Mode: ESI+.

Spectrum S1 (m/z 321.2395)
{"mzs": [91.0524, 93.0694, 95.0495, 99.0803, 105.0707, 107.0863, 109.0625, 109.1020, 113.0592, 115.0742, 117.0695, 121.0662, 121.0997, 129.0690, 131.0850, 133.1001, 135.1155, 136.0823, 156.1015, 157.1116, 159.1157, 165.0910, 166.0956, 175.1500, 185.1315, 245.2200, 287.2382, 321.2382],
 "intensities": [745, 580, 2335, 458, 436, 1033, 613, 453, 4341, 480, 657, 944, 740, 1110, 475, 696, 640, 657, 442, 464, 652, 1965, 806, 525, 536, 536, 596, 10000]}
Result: By mass alone: 159.1157 C12H15+, 135.1155 C10H15+, 133.1001 C10H13+, 121.0997 C9H13+, 117.0695 C9H9+, 99.0803 C6H11O+, 95.0495 C6H7O+, 93.0694 C7H9+. Observed at 7.4 min.

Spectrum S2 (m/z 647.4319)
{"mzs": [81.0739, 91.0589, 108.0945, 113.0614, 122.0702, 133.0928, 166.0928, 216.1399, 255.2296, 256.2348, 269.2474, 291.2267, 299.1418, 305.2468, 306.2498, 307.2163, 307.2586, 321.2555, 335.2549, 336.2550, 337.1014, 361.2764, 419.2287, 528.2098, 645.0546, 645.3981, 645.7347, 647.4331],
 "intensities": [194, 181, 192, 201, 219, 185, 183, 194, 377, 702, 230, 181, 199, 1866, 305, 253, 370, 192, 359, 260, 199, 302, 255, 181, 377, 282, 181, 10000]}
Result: By mass alone: 122.0702 C6H8N3+. Observed at 7.7 min.

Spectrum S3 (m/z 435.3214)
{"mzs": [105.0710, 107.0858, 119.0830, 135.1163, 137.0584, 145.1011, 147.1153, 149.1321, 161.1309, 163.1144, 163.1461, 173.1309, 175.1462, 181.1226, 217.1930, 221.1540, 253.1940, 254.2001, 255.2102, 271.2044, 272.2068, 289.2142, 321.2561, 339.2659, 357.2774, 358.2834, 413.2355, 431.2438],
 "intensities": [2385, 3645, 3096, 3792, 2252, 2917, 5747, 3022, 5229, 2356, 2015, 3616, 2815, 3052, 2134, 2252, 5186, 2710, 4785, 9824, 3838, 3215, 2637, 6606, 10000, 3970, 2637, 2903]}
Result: Candidate ion formulas, none certain: C25H43N2O4+ (score 0.23, explains 78%). By mass alone: 149.1321 C11H17+, 147.1153 C11H15+, 145.1011 C11H13+, 135.1163 C10H15+, 107.0858 C8H11+. Observed at 7.1 min.

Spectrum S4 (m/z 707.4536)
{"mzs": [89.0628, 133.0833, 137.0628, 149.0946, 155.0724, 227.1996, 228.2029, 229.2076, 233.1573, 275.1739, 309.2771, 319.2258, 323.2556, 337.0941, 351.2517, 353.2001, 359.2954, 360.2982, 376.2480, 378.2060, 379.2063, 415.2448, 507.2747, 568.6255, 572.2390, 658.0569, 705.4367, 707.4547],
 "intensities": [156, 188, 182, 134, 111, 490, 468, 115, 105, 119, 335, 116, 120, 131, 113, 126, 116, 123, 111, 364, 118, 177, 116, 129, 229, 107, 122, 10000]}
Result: Unassigned. Observed at 7.1 min.

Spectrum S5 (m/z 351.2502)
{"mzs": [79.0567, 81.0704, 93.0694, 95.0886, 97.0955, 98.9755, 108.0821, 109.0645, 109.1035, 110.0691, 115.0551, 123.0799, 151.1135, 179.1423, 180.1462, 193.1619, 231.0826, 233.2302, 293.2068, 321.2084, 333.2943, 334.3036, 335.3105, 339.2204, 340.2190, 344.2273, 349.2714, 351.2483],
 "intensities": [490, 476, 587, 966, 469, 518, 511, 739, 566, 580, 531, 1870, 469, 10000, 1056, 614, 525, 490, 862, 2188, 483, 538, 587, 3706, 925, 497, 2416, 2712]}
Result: Best ion formula, uncertain: C19H36NaO4+. Another ion of the same compound would help confirm this. Observed at 7.3 min.
Fragment ions: 81.0704 C6H9+; 93.0694 C7H9+; 109.0645 C7H9O+; 123.0799 C8H11O+; 179.1423 C12H19O+; 293.2068 C16H30NaO3+ (C3H6O lost); 351.2483 C19H36NaO4+ (precursor)

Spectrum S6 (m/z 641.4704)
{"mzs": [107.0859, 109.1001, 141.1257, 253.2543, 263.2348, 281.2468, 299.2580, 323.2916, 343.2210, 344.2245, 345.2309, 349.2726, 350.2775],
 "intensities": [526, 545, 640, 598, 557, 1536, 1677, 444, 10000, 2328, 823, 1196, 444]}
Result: By mass alone: 109.1001 C8H13+, 107.0859 C8H11+. Observed at 7.5 min.

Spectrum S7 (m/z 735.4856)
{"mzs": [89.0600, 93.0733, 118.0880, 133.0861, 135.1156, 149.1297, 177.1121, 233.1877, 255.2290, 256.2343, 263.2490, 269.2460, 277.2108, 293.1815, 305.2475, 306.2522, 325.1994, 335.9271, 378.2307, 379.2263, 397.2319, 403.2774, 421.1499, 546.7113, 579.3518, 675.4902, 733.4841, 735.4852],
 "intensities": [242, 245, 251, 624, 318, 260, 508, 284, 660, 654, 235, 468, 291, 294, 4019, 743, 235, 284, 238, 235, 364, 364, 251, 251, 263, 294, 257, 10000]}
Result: By mass alone: 135.1156 C10H15+, 133.0861 C6H13O3+, 89.0600 C4H9O2+. Often a marker: 133.0861 (polyethylene glycol unit); isomers are possible. Observed at 7.7 min.

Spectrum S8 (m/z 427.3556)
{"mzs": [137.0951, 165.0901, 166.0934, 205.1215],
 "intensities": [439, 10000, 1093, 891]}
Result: Likely formula C29H46O2 ([M+H]+, ion C29H47O2+). Observed at 7.4 min.
Candidates for C29H46O2 [M+H]+, with the chance of each: CC(C)=CCCC(C)=CCCC(C)CCCC1(C)CCc2c(C)c(O)c(C)c(C)c2O1 (44%); CC(C)=CCCC(C)=CCCC(C)=CCCC(C)CCc1c(C)c(O)c(C)c(C)c1O (8%); not listed (48%)
Fragment ions: 137.0951 C9H13O+; 165.0901 C10H13O2+; 205.1215 C13H17O2+

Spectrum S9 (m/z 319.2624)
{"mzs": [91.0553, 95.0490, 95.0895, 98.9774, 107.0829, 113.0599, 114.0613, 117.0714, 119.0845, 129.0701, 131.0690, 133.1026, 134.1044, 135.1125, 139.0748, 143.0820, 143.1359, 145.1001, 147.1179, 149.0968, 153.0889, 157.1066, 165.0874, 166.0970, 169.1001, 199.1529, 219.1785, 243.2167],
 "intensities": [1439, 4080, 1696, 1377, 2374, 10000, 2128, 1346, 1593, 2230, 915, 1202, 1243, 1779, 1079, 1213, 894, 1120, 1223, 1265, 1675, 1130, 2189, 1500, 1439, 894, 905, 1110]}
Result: Best ion formula, uncertain: C21H35O2+. Observed at 7.4 min.

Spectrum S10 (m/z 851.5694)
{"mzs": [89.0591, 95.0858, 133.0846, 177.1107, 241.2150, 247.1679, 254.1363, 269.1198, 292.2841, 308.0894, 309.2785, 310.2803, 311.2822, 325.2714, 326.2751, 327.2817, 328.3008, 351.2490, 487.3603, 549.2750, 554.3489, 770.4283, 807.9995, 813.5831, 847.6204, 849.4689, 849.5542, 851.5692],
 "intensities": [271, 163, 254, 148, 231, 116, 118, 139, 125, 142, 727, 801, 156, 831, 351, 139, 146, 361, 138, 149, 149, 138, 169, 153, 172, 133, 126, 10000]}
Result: By mass alone: 95.0858 C7H11+, 89.0591 C4H9O2+. Often a marker: 89.0591 (polyethylene glycol unit); isomers are possible. Observed at 7.2 min.

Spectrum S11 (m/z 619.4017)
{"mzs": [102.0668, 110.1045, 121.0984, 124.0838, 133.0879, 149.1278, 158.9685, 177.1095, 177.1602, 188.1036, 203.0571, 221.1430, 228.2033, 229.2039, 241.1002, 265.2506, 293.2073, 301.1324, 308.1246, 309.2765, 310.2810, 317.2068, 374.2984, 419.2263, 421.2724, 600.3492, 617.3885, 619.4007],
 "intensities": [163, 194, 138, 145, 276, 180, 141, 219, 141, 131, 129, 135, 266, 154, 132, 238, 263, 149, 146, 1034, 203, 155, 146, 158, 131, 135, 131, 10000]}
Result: By mass alone: 149.1278 C6H17N2O2+. Observed at 7.0 min.

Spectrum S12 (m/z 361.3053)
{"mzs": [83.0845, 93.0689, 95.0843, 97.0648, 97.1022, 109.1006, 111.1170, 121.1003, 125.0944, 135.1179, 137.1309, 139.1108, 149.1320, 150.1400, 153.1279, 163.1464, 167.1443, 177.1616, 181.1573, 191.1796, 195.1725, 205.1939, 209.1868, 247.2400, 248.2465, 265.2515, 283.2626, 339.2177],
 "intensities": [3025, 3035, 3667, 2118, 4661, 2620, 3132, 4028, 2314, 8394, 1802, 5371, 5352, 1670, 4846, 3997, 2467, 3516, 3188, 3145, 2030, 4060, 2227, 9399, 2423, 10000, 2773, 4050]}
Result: By mass alone: 149.1320 C11H17+, 121.1003 C9H13+, 111.1170 C8H15+, 109.1006 C8H13+, 97.0648 C6H9O+, 95.0843 C7H11+, 93.0689 C7H9+, 83.0845 C6H11+. Observed at 7.3 min.

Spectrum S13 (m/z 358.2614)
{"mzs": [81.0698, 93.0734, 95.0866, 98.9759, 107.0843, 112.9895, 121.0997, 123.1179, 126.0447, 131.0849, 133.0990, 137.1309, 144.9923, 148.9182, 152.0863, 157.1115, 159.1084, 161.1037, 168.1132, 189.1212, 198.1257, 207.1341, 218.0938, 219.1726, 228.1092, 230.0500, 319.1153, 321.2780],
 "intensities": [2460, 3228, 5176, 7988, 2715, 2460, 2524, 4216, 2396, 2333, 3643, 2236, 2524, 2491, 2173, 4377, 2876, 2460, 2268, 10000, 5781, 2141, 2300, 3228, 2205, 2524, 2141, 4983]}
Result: By mass alone: 131.0849 C10H11+, 107.0843 C8H11+, 81.0698 C6H9+. Observed at 7.7 min.

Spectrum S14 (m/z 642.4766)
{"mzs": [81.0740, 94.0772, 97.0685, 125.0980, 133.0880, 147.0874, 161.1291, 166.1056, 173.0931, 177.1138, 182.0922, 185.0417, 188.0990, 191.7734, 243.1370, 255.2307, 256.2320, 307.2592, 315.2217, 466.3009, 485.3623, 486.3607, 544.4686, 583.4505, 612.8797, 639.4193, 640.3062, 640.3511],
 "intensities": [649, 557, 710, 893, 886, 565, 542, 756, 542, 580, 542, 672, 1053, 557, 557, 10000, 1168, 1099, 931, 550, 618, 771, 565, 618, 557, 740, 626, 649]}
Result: No confident match or formula. Observed at 7.8 min.

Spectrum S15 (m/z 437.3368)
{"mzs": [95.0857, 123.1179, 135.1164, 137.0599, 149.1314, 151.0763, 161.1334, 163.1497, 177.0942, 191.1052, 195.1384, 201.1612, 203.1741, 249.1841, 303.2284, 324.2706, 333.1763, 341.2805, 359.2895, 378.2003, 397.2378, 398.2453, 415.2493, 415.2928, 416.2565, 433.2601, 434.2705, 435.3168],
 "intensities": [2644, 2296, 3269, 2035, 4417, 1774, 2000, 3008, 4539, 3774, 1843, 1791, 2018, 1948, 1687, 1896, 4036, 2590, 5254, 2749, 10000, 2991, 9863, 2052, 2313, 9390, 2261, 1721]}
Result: Best ion formula, uncertain: C25H45N2O4+. Some main peaks are unassigned, so the spectrum may be mixed. Observed at 7.0 min.

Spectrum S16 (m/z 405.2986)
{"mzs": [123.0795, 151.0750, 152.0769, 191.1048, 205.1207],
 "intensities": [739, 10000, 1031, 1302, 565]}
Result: [M+H]+ of C25H40O4; a weak lead is 11'-Carboxy-gamma-chromanol, Cc1c(O)cc2c(c1C)OC(C)(CCCC(C)CCCC(C)CCC(=O)O)CC2 or something close to it. Observed at 7.7 min.
Candidates for C25H40O4 [M+H]+, with the chance of each: 11'-Carboxy-gamma-chromanol, Cc1c(O)cc2c(c1C)OC(C)(CCCC(C)CCCC(C)CCC(=O)O)CC2 (63%); not listed (37%)
Fragment ions: 123.0795 C8H11O+; 151.0750 C9H11O2+; 191.1048 C12H15O2+; 205.1207 C13H17O2+

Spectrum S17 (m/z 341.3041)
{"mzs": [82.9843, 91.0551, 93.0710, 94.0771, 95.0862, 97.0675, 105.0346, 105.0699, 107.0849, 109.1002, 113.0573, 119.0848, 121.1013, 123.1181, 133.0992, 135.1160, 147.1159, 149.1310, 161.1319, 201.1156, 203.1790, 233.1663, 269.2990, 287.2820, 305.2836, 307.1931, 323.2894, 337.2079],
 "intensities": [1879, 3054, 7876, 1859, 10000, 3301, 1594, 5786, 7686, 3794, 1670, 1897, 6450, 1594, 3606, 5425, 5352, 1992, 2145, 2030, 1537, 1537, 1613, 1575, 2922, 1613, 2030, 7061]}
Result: Best ion formula, uncertain: C21H41O3+. Observed at 7.4 min.

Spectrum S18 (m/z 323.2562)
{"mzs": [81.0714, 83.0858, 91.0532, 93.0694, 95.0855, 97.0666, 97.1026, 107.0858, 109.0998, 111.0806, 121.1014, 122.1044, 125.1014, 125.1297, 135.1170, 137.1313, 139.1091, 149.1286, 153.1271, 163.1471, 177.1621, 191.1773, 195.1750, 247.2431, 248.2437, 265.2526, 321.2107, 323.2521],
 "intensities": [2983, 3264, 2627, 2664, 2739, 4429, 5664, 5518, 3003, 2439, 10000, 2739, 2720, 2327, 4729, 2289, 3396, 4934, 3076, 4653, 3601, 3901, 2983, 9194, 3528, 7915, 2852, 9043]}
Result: By mass alone: 163.1471 C12H19+, 153.1271 C10H17O+, 137.1313 C10H17+, 121.1014 C9H13+, 111.0806 C7H11O+, 107.0858 C8H11+, 95.0855 C7H11+, 93.0694 C7H9+, 91.0532 C7H7+, 83.0858 C6H11+. Often a marker: 91.0532 (benzyl or tropylium); isomers are possible. Observed at 7.2 min.

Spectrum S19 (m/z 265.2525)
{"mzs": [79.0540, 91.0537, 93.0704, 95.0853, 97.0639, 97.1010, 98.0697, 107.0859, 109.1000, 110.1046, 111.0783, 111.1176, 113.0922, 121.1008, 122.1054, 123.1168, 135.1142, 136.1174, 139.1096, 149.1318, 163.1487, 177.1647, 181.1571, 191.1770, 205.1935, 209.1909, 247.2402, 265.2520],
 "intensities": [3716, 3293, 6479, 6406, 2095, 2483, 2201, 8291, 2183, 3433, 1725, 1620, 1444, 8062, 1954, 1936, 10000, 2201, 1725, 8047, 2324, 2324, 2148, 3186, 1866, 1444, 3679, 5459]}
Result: Best ion formula, uncertain: C18H33O+. Observed at 7.2 min.
Fragment ions: 79.0540 C6H7+; 91.0537 C7H7+; 93.0704 C7H9+; 95.0853 C7H11+; 97.0639 C6H9O+; 97.1010 C7H13+; 107.0859 C8H11+; 109.1000 C8H13+; 121.1008 C9H13+; 123.1168 C9H15+; 149.1318 C11H17+; 181.1571 C12H21O+ (C6H12 lost); 205.1935 C15H25+ (C3H8O lost); 247.2402 C18H31+ (H2O lost); 265.2520 C18H33O+ (precursor)

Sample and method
Source: Homo sapiens
Mass spectrometer: maXis (Bruker Daltonics maXis series)
Preparation in this study: Stool swab extraction in 96-well plates; C18 reversed-phase LC-MS/MS, positive mode, maXis QTOF.
Material: human stool
Dose: dilution factor 10
Study: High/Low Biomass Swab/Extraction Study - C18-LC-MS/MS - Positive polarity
